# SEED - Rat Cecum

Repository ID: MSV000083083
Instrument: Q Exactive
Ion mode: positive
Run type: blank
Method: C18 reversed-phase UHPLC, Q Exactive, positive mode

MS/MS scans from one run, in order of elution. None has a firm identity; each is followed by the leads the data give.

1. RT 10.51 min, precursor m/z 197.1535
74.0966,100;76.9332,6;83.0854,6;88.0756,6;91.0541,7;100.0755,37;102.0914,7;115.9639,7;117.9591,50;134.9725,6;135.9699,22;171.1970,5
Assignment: Ion formula probably C12H21O2+. Some main peaks are unassigned, so the spectrum may be mixed.

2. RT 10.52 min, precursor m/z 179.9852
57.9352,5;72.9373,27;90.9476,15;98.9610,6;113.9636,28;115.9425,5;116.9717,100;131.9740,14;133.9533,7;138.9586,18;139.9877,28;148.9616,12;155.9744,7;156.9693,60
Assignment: Reads as iron adduct ion (FeC5H6N3O+). Confidence 0.97.

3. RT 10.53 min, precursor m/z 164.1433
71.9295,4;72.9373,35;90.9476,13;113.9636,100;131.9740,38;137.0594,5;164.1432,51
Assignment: Likely inorganic or metal-containing ion. Confidence 0.80.

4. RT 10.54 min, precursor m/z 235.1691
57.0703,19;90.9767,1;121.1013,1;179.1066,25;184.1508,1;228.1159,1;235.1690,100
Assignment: Tentatively 3,5-Ditert-butyl-4-hydroxybenzaldehyde, CC(C)(C)c1cc(C=O)cc(C(C)(C)C)c1O or a related isomer (C15H22O2, [M+H]+). Confidence 0.58.
Structure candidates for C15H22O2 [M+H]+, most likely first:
3,5-Ditert-butyl-4-hydroxybenzaldehyde, CC(C)(C)c1cc(C=O)cc(C(C)(C)C)c1O 0.47
3,5-Di-tert-butylsalicylaldehyde, CC(C)(C)c1cc(C=O)c(O)c(C(C)(C)C)c1 0.06
not listed 0.47
Peaks:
235.1690 precursor
179.1066 C11H15O2+
121.1013 C9H13+
57.0703 C4H9+

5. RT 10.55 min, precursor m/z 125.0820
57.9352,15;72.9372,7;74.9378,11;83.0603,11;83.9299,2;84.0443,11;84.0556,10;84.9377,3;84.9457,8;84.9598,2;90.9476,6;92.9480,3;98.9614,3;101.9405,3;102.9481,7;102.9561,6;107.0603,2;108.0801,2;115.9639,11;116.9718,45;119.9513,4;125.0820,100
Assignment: Ion formula probably C5H9N4+.

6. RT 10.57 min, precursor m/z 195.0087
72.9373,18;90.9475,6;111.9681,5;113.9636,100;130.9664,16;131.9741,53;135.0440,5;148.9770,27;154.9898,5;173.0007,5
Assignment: Likely inorganic or metal-containing ion. Confidence 0.80.

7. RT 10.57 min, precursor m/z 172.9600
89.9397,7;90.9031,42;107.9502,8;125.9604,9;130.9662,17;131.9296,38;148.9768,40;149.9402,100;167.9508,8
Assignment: Likely inorganic or metal-containing ion. Confidence 0.80.

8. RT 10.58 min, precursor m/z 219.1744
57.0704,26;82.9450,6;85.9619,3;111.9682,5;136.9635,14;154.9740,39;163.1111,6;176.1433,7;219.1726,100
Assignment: Neutral losses: C4H8 to 163.1111. No formula scored well. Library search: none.
